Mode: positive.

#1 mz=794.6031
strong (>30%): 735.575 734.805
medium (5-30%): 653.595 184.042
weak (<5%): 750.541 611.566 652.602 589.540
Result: Best ion formula, uncertain: C46H85NO7P+. Retention time: 1291 s.

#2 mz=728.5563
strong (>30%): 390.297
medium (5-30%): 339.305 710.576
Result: Best ion formula, uncertain: C41H79NO7P+. Retention time: 1305 s.

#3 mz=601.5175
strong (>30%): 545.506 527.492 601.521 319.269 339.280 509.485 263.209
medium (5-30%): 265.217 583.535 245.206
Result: Best ion formula, uncertain: C39H69O4+. This scan alone may not settle the call. Some main peaks are unassigned, so the spectrum may be mixed. Retention time: 1339 s.

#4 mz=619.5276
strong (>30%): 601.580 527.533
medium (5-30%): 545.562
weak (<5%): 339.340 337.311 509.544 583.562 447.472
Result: The ion is C39H71O5+. This scan alone may not settle the call. Some main peaks are unassigned, so the spectrum may be mixed. Retention time: 1341 s.

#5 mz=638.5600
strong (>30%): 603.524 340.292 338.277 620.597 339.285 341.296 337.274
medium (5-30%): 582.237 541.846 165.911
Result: Best ion formula, uncertain: C39H74NO5+. The selected precursor is its M+2 isotope peak. Retention time: 1342 s.

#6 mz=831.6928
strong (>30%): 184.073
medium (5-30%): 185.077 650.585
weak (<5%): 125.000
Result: Ion C47H96N2O7P+, likely [M+H]+ of C47H95N2O7P; structure open. Estimated probability 0.85. Retention time: 1345 s.

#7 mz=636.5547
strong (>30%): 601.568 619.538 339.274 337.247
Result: Best ion formula, uncertain: C39H74NO5+. This scan alone may not settle the call. Some main peaks are unassigned, so the spectrum may be mixed. Retention time: 1348 s.

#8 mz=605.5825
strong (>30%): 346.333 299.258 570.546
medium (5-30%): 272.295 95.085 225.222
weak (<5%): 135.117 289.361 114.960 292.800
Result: Precursor loses H2O + NH3 to 570.546. Small ions: 95.085 C7H11+. Retention time: 1350 s.

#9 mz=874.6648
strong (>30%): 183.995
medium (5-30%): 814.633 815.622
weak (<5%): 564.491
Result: Ion C52H93NO7P+, likely [M+H]+ of C52H92NO7P; structure open. This scan alone may not settle the call. Estimated probability 0.80. Retention time: 1355 s.

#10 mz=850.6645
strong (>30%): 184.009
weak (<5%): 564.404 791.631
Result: Best ion formula, uncertain: C50H93NO7P+. This scan alone may not settle the call. Retention time: 1368 s.

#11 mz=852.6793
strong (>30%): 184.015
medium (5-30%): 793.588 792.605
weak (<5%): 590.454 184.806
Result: Best ion formula, uncertain: C50H95NO7P+. This scan alone may not settle the call. Estimated probability 0.67. Retention time: 1387 s.

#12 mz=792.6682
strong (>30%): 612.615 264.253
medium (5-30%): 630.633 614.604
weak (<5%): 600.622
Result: Best ion formula, uncertain: C48H90NO7+. Retention time: 1402 s.

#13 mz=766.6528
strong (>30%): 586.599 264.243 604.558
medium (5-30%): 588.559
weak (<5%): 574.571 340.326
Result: The ion is C46H88NO7+. This scan alone may not settle the call. Retention time: 1403 s.

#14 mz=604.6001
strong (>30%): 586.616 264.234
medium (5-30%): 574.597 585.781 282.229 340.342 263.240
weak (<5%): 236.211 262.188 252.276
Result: The ion is C40H78NO2+. This scan alone may not settle the call. Some main peaks are unassigned, so the spectrum may be mixed. Retention time: 1408 s.

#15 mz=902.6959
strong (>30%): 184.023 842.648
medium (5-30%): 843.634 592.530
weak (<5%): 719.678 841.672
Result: Best ion formula, uncertain: C54H97NO7P+. This scan alone may not settle the call. Retention time: 1411 s.

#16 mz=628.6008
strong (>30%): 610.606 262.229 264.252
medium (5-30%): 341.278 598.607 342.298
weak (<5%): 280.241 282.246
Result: The ion is C42H78NO2+. This scan alone may not settle the call. Some main peaks are unassigned, so the spectrum may be mixed. Retention time: 1414 s.

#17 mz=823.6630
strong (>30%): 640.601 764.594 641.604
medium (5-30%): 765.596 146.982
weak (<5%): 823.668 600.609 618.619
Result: Ion C46H93N2NaO6P+, likely [M+Na]+ of C46H93N2O6P; structure open. Class: Sphingolipids. Estimated probability 0.89. Retention time: 1417 s.

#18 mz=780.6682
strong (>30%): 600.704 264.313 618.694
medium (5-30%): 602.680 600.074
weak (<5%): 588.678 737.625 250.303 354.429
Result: The ion is C47H90NO7+. This scan alone may not settle the call. Some main peaks are unassigned, so the spectrum may be mixed. Retention time: 1432 s.

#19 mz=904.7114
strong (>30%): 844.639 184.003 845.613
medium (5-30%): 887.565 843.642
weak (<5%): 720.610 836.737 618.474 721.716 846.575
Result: Best ion formula, uncertain: C54H99NO7P+. This scan alone may not settle the call. Retention time: 1441 s.

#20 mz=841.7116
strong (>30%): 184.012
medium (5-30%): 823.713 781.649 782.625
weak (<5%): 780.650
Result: The ion is C49H98N2O6P+. This scan alone may not settle the call. Retention time: 1444 s.

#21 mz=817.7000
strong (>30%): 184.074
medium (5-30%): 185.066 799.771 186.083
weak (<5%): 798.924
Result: Tentatively the lipid SM 42:1;O2 (C47H96N2O6P, [M]+). The selected precursor is its M+2 isotope peak. Estimated probability 0.65. Retention time: 1448 s.

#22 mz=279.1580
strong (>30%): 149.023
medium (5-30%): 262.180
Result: Ion C16H23O4+, likely [M+H]+ of C16H22O4; structure open. Class: Benzene and substituted derivatives. Estimated probability 0.77. Retention time: 1454 s.
Structure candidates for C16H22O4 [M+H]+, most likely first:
Dibutyl phthalate, CCCCOC(=O)c1ccccc1C(=O)OCCCC 0.27
Diisobutyl phthalate, CC(C)COC(=O)c1ccccc1C(=O)OCC(C)C 0.09
Octyl hydrogen phthalate, CCCCCCCCOC(=O)c1ccccc1C(=O)O 0.07
none of these 0.57

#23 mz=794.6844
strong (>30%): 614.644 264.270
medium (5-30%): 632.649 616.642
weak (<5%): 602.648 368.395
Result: Best ion formula, uncertain: C48H92NO7+. This scan alone may not settle the call. Retention time: 1458 s.

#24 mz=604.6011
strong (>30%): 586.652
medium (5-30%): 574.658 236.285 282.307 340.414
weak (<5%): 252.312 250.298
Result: Best ion formula, uncertain: C40H78NO2+. This scan alone may not settle the call. Some main peaks are unassigned, so the spectrum may be mixed. Retention time: 1460 s.

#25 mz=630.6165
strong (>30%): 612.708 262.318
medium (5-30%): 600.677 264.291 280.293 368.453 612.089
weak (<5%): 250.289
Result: The ion is C42H80NO2+. This scan alone may not settle the call. Some main peaks are unassigned, so the spectrum may be mixed. Retention time: 1467 s.

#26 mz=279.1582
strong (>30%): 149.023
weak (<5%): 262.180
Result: Ion C16H23O4+, likely [M+H]+ of C16H22O4; structure open. Class: Benzene and substituted derivatives. Estimated probability 0.98. Retention time: 1467 s.
Structure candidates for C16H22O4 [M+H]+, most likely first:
Dibutyl phthalate, CCCCOC(=O)c1ccccc1C(=O)OCCCC 0.30
Diisobutyl phthalate, CC(C)COC(=O)c1ccccc1C(=O)OCC(C)C 0.11
MEHP, CCCCC(CC)COC(=O)c1ccccc1C(=O)O 0.07
Octyl hydrogen phthalate, CCCCCCCCOC(=O)c1ccccc1C(=O)O 0.05
none of these 0.47

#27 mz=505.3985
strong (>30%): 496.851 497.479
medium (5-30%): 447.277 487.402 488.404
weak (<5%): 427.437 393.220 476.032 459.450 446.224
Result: Best ion formula, uncertain: C30H53N2O4+. This scan alone may not settle the call. Some main peaks are unassigned, so the spectrum may be mixed. Retention time: 1476 s.

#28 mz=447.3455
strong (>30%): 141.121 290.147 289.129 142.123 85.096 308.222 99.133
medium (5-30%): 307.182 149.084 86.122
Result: Best ion formula, uncertain: C28H47O4+. This scan alone may not settle the call. Some main peaks are unassigned, so the spectrum may be mixed. Retention time: 1482 s.

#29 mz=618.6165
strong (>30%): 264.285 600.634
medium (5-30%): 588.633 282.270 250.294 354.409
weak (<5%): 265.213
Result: Best ion formula, uncertain: C41H80NO2+. This scan alone may not settle the call. Some main peaks are unassigned, so the spectrum may be mixed. Retention time: 1484 s.

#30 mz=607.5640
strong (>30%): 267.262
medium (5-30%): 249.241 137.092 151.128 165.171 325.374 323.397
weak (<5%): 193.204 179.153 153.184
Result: The ion is C39H75O4+. This scan alone may not settle the call. Retention time: 1492 s.

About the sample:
Species: Homo sapiens
Instrument: LTQ Velos ETD
Preparation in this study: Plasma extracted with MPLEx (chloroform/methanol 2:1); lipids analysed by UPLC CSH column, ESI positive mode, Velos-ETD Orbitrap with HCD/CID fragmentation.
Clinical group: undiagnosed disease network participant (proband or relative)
Method: LC-MS/MS lipidomics, positive mode
Material: blood plasma
Dataset: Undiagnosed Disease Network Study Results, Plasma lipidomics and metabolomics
